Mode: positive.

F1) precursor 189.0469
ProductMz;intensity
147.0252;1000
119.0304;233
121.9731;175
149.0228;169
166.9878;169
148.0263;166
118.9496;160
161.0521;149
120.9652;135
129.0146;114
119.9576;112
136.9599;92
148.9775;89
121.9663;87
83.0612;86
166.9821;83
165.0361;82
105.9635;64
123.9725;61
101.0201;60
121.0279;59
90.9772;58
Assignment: Neutral losses: CO to 161.0521. By mass alone: 83.0612 C4H7N2+. Eluted at 0.2 min.

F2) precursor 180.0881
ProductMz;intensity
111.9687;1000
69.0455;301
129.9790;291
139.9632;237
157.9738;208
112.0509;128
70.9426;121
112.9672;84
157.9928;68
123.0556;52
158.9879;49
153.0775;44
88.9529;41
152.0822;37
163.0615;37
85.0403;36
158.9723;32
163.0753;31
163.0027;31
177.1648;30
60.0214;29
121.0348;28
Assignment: By mass alone: 123.0556 C6H7N2O+, 112.0509 C4H6N3O+, 69.0455 C3H5N2+. Eluted at 0.5 min.

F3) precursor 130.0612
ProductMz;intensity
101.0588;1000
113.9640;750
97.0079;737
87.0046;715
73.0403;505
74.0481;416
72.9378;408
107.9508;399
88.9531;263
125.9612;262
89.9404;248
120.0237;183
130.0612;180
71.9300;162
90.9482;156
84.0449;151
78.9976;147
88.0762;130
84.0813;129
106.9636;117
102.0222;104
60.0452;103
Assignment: By mass alone: 84.0449 C4H6NO+, 73.0403 C2H5N2O+, 60.0452 C2H6NO+. Possible markers: 84.0449 (glutamate or glutamine fragment). Eluted at 2.4 min.

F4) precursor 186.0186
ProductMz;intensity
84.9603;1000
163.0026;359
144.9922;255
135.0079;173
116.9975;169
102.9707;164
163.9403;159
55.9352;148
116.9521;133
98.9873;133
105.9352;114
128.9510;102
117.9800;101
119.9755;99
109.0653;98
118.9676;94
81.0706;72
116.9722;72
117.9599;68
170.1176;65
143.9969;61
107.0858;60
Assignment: Likely inorganic or metal-containing ion. This scan alone may not settle the call. Estimated probability 0.78. Eluted at 2.7 min.

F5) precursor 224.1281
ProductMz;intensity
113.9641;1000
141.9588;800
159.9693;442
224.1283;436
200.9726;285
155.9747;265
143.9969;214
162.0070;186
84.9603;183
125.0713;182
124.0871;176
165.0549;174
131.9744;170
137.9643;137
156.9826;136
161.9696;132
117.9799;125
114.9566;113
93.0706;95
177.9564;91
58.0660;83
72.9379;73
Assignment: Neutral losses: C3H9N to 165.0549. Best ion formula, uncertain: C12H18NO3+. The call may need more than this one scan. Some main peaks are unassigned, so the spectrum may be mixed. Eluted at 4.4 min.

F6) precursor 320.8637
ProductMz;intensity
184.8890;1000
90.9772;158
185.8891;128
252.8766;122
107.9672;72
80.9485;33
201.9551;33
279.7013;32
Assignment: Likely inorganic or metal-containing ion. Estimated probability 0.80. Eluted at 6.6 min.

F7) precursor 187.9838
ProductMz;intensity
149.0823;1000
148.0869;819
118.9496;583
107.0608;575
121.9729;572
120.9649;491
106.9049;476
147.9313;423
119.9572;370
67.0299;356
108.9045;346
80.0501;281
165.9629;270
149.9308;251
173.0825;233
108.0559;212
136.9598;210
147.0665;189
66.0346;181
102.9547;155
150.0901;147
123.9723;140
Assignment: Likely inorganic or metal-containing ion. This scan alone may not settle the call. Estimated probability 0.78. Eluted at 7.3 min.

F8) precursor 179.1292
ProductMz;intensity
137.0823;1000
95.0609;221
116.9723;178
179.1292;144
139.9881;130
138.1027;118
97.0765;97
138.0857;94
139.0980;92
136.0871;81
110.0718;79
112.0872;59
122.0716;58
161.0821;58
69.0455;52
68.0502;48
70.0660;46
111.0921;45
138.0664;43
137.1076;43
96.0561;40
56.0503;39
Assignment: Neutral losses: C3H6 to 137.0823. Ion C9H15N4+, likely [M+H]+ of C9H14N4; structure open. Estimated probability 0.71. Eluted at 7.5 min.

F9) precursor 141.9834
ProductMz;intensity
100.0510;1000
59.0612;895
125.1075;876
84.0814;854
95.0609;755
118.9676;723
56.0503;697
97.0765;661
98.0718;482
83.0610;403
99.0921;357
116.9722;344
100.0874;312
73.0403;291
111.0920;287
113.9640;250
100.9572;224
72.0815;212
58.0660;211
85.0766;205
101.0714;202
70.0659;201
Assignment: Unassigned. Eluted at 7.8 min.

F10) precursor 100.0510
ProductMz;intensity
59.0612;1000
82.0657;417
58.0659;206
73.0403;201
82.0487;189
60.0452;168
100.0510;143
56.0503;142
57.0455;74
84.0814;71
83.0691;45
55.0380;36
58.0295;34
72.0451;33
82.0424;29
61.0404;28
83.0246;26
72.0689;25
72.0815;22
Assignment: Neutral losses: HCN to 73.0403. Best ion formula, uncertain: C3H6N3O+. The call may need more than this one scan. Some main peaks are unassigned, so the spectrum may be mixed. Eluted at 8.1 min.

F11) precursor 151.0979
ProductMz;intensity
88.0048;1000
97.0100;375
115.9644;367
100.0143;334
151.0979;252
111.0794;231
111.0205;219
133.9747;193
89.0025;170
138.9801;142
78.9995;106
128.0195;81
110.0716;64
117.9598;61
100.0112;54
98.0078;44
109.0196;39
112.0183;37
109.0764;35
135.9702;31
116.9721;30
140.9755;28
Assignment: Composition C7H11N4+; not identified further. This scan alone may not settle the call. Some main peaks are unassigned, so the spectrum may be mixed. Eluted at 8.3 min.

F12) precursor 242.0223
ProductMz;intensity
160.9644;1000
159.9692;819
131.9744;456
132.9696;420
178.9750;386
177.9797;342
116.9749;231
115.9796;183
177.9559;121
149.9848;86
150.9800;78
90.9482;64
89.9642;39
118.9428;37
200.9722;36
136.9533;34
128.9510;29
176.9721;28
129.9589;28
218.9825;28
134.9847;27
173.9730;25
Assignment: Likely inorganic or metal-containing ion. Estimated probability 0.80. Eluted at 8.6 min.

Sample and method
Acquired on: Q Exactive
Study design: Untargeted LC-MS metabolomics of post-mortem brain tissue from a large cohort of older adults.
Run type: blank
Title: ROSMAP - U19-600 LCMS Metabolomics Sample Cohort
